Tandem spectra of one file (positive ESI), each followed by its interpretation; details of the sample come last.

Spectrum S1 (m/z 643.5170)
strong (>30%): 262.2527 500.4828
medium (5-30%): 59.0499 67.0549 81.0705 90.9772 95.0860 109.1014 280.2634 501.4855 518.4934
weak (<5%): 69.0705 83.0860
Tentatively CCCCCCCCCC=CCCC=CC(O)C(COP(=O)(O)CCN)NC(=O)CCCCCCCCCCCCCCC or a related isomer (C36H71N2O5P, [M+H]+). Class: Sphingolipids. RT = 69.9 min.
Assigned peaks: m/z 59.0499 C3H7O+ | m/z 67.0549 C5H7+ | m/z 69.0705 C5H9+ | m/z 81.0705 C6H9+ | m/z 83.0860 C6H11+ | m/z 95.0860 C7H11+ | m/z 109.1014 C8H13+ | m/z 262.2527 C18H32N+ | m/z 280.2634 C18H34NO+ | m/z 500.4828 C34H62NO+ | m/z 518.4934 C34H64NO2+
Ranked candidates for C36H71N2O5P [M+H]+: CCCCCCCCCC=CCCC=CC(O)C(COP(=O)(O)CCN)NC(=O)CCCCCCCCCCCCCCC 0.28 | not listed 0.72

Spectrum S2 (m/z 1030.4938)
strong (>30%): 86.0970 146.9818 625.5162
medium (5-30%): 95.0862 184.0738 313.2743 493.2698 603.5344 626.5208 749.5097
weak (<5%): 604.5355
Small ions: 95.0862 C7H11+, 86.0970 C5H12N+. RT = 69.9 min

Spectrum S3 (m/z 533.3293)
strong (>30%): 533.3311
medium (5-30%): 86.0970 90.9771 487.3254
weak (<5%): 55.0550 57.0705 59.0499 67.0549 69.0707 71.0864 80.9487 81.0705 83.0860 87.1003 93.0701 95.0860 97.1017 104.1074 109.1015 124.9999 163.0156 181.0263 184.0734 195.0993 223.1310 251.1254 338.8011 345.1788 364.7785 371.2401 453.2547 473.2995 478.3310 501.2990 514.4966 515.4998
Neutral losses: CH2O2 to 487.3254. Small ions: 109.1015 C8H13+, 104.1074 C5H14NO+, 97.1017 C7H13+, 95.0860 C7H11+, 93.0701 C7H9+, 86.0970 C5H12N+, 83.0860 C6H11+, 81.0705 C6H9+, 69.0707 C5H9+, 67.0549 C5H7+, 59.0499 C3H7O+, 57.0705 C4H9+, 55.0550 C4H7+. RT = 69.9 min

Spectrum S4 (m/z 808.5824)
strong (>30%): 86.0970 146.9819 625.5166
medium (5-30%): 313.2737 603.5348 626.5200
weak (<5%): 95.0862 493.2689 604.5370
Likely formula C44H84NO8P ([M+Na]+, ion C44H84NNaO8P+). RT = 69.9 min.
Assigned peaks: m/z 86.0970 C5H12N+ | m/z 95.0862 C7H11+ | m/z 146.9819 C2H5NaO4P+ | m/z 313.2737 C19H37O3+ | m/z 493.2689 C25H43NaO6P+

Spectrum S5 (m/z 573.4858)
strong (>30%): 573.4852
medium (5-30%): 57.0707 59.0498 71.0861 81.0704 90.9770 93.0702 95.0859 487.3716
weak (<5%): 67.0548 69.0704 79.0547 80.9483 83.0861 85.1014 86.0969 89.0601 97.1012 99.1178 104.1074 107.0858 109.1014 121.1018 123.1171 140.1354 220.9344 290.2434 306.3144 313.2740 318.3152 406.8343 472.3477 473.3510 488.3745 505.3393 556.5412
Small ions: 123.1171 C9H15+, 121.1018 C9H13+, 109.1014 C8H13+, 107.0858 C8H11+, 104.1074 C5H14NO+, 97.1012 C7H13+, 95.0859 C7H11+, 93.0702 C7H9+, 89.0601 C4H9O2+, 86.0969 C5H12N+, 85.1014 C6H13+, 83.0861 C6H11+, 81.0704 C6H9+, 79.0547 C6H7+, 71.0861 C5H11+, 69.0704 C5H9+, 67.0548 C5H7+, 59.0498 C3H7O+. RT = 69.9 min

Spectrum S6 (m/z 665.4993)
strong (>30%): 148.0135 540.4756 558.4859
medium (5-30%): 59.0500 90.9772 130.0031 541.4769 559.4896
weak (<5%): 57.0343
Likely formula C36H71N2O5P ([M+Na]+, ion C36H71N2NaO5P+). This ion alone may not settle the call. RT = 69.9 min.
Assigned peaks: m/z 57.0343 C3H5O+ | m/z 59.0500 C3H7O+ | m/z 148.0135 C2H8NNaO3P+ | m/z 540.4756 C34H63NNaO2+

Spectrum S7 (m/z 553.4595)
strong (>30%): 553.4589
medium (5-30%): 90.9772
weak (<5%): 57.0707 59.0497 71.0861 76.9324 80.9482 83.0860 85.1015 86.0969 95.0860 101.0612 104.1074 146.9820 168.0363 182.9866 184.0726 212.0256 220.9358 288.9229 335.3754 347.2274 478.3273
Small ions: 104.1074 C5H14NO+, 95.0860 C7H11+, 86.0969 C5H12N+, 85.1015 C6H13+, 83.0860 C6H11+, 71.0861 C5H11+, 59.0497 C3H7O+. RT = 69.9 min

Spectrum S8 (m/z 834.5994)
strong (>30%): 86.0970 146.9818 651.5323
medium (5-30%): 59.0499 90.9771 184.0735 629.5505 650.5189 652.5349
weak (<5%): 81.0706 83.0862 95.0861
Likely formula C46H86NO8P ([M+Na]+, ion C46H86NNaO8P+). RT = 69.9 min.
Assigned peaks: m/z 59.0499 C3H7O+ | m/z 81.0706 C6H9+ | m/z 83.0862 C6H11+ | m/z 86.0970 C5H12N+ | m/z 95.0861 C7H11+ | m/z 146.9818 C2H5NaO4P+

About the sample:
Sample origin: Bathymodiolus azoricus
Mass spectrometer: Q Exactive
Preparation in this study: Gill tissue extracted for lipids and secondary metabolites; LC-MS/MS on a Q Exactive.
Material: gill tissue
Project: Bathymodiolus comp
